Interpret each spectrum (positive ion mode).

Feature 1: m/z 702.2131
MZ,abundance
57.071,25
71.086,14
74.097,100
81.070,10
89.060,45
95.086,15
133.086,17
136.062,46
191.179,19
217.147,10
Likely siloxane background ion. A better scan would help confirm this. (p = 0.93). Observed at 10.8 min.

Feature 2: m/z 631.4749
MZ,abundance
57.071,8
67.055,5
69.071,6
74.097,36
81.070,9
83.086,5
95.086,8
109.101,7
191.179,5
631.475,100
Ion formula probably C33H68NaO9+. Another ion of the same compound would help confirm this. (p = 0.66). Observed at 10.8 min.

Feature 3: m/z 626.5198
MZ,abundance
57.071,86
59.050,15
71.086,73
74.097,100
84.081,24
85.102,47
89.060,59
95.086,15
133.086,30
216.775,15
Ion formula probably C33H72NO9+. The call may need more than this one scan. (p = 0.51). Observed at 10.8 min.

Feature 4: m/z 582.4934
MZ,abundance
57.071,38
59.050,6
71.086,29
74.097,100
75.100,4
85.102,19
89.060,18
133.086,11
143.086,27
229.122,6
Ion formula probably C31H68NO8+. (p = 0.66). Observed at 10.8 min.

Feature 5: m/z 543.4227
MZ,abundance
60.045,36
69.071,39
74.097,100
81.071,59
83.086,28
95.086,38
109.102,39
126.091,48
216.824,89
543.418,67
Small ions: 126.091 C7H12NO+, 109.102 C8H13+, 95.086 C7H11+, 83.086 C6H11+. Observed at 10.8 min.

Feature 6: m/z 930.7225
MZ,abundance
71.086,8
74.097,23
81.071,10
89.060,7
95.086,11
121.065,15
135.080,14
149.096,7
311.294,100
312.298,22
Small ions: 149.096 C10H13O+, 135.080 C9H11O+, 121.065 C8H9O+, 95.086 C7H11+, 89.060 C4H9O2+. Observed at 10.8 min.

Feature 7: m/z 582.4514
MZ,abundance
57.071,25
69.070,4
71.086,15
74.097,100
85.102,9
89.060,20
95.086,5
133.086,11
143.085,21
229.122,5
Ion formula probably C37H60NO4+. (p = 0.60). Observed at 10.8 min.

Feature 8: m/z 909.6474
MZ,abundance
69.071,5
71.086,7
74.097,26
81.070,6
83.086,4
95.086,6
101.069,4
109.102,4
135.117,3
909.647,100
C46H94NaO15+; most likely C46H94O15 as [M+Na]+. No structure assigned. Class: Organooxygen compounds. Another ion of the same compound would help confirm this. (p = 0.80). Observed at 10.8 min.

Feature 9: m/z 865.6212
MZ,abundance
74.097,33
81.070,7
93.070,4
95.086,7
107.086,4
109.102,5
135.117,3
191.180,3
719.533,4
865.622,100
Ion formula probably C44H90NaO14+. Another ion of the same compound would help confirm this. Observed at 10.8 min.

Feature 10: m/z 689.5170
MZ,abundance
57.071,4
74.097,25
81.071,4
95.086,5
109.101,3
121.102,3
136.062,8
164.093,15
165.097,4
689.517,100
Ion formula probably C36H74NaO10+. Another ion of the same compound would help confirm this. Observed at 10.8 min.

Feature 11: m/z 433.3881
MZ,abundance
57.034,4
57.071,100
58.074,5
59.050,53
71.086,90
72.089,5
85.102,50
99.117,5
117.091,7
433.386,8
C25H53O5+; most likely C25H52O5 as [M+H]+. No structure assigned. Class: Organooxygen compounds. (p = 0.87). Observed at 10.8 min.
Ranked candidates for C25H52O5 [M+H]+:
CCCCCCCCCCCCCOCC(C)OCC(C)OCC(C)OCC(C)O (in silico), p=0.16
none of these, p=0.84

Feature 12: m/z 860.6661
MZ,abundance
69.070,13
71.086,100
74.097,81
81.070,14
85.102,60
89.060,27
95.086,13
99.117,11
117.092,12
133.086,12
Ion formula probably C44H94NO14+. A better scan would help confirm this. (p = 0.86). Observed at 10.8 min.

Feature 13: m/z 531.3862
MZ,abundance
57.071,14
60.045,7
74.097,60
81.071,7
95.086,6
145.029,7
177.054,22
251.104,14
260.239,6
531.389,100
Ion formula probably C27H56NaO8+. Another ion of the same compound would help confirm this. Observed at 10.8 min.

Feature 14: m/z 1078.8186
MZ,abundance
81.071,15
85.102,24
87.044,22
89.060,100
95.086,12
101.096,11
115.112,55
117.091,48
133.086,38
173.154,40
Small ions: 173.154 C10H21O2+, 117.091 C6H13O2+, 115.112 C7H15O+, 101.096 C6H13O+, 95.086 C7H11+, 89.060 C4H9O2+, 87.044 C4H7O2+, 85.102 C6H13+. Observed at 10.8 min.

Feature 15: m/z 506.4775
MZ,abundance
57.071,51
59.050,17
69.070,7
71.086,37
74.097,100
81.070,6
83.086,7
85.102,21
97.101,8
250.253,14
Small ions: 97.101 C7H13+, 85.102 C6H13+, 83.086 C6H11+, 81.070 C6H9+. Observed at 10.8 min.

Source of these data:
Source given for the study: environmental samples
Mass spectrometer: Q Exactive HF
Preparation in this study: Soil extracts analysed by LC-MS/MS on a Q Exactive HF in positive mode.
Material: forest soil
Setting: forest
Method: positive mode LC-MS/MS, Q Exactive HF
Data set: Tuebingen Forest Soil Meta-Metabolome
